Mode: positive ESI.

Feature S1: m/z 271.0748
mid [5 to 25%] | 70.066 [C4H8N+],81.908,84.045 [C4H6NO+ (C7H9NO3S lost)],130.849,134.060 [C8H8NO+ (C3H7NO3S lost)],140.035 [C6H6NO3+ (C5H9NOS lost)],157.966,219.077 [C11H11N2O3+ (H4OS lost)],226.903
high [25 to 60%] | 139.050 [C6H7N2O2+ (C5H8O2S lost)],176.095 [C10H12N2O+•],271.074 [C11H15N2O4S+ precursor]
top [over 60%] | 152.071 [C8H10NO2+ (C3H5NO2S lost)]
Annotation: Ion C11H15N2O4S+, likely [M+H]+ of C11H14N2O4S; structure open. A better scan would help confirm this. Confidence 0.73. tR 25 s.
Chance of each structure for C11H14N2O4S [M+H]+: Cc1ncc(CO)c(C2NC(C(=O)O)CS2)c1O, p=0.17; Cc1ncc(CO)c(C=NC(CS)C(=O)O)c1O (in silico), p=0.03; not listed, p=0.80

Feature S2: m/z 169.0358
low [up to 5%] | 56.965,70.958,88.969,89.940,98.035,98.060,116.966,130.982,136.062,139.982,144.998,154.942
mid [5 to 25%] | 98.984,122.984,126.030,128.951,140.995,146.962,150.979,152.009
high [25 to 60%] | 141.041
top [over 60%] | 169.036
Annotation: Tentative composition C5H5N4O3+. A better scan would help confirm this. tR 24 s.

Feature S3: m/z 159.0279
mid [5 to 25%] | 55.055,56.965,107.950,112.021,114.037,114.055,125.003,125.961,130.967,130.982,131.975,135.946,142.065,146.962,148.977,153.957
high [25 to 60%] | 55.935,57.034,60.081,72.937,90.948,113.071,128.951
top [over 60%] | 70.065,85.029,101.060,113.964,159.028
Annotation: Likely inorganic or metal-containing ion. A better scan would help confirm this. Confidence 0.78. tR 23 s.

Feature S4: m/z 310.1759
low [up to 5%] | 136.076
mid [5 to 25%] | 98.060 [C5H8NO+],116.071 [C5H10NO2+ (C10H14N2O2 lost)],126.055 [C6H8NO2+ (C9H16N2O2 lost)],195.113 [C10H15N2O2+ (C5H9NO2 lost)]
high [25 to 60%] | 310.176 [C15H24N3O4+ precursor]
top [over 60%] | 70.066 [C4H8N+],213.124 [C10H17N2O3+ (C5H7NO lost)]
Annotation: [M+H]+ of C15H23N3O4; probably Pro-Pro-Pro, O=C(O)C1CCCN1C(=O)C1CCCN1C(=O)C1CCCN1 or a near isomer. Likely class: Polypeptides. Confidence 0.79. tR 24 s.
Chance of each structure for C15H23N3O4 [M+H]+: Pro-Pro-Pro, O=C(O)C1CCCN1C(=O)C1CCCN1C(=O)C1CCCN1, p=0.79; not listed, p=0.21

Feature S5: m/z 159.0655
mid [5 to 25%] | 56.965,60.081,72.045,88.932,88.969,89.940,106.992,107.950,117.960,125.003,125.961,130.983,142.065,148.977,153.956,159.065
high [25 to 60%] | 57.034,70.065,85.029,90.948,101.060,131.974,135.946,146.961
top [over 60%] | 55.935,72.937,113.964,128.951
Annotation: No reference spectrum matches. Formula: undetermined. Small ions: 101.060 C5H9O2+, 85.029 C4H5O2+, 57.034 C3H5O+. Commonly read as 85.029 (the acylcarnitine marker), though other structures fit. tR 26 s.

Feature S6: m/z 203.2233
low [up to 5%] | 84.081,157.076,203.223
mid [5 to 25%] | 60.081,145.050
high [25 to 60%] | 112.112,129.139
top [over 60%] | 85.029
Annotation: Ion formula C10H27N4+; adduct and structure open. Much of the strong signal is not assigned to this ion. tR 24 s.

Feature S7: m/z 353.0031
low [up to 5%] | 83.049 [C5H7O+],140.043,307.990
mid [5 to 25%] | 97.029 [C5H5O2+],98.984 [H4O4P+],111.044 [C6H7O2+],157.050 [C7H9O4+ (H6O8P2 lost)],219.006,220.998 [C3H11O7P2+ (C4H4O5 lost)],237.017
top [over 60%] | 139.039 [C7H7O3+]
Annotation: Ion formula C7H15O12P2+; adduct and structure open. A better scan would help confirm this. Confidence 0.96. tR 25 s.
Chance of each structure for C7H16O13P2 [M+H-H2O]+: sedoheptulose 1,7-bisphosphate, O=C(COP(=O)(O)O)C(O)C(O)C(O)C(O)COP(=O)(O)O, p=0.30; not listed, p=0.70

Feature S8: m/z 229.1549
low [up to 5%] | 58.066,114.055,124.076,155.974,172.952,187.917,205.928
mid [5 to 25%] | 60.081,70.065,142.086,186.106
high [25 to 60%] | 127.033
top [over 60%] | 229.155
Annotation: Ion formula C11H21N2O3+; adduct and structure open. A better scan would help confirm this. tR 23 s.

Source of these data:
Species: Mus musculus
Instrument: Q Exactive
Preparation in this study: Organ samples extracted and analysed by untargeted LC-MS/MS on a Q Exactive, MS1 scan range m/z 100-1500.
This injection: material: lung; sex: female
Study: ABX 3D Mouse Plates 22-28
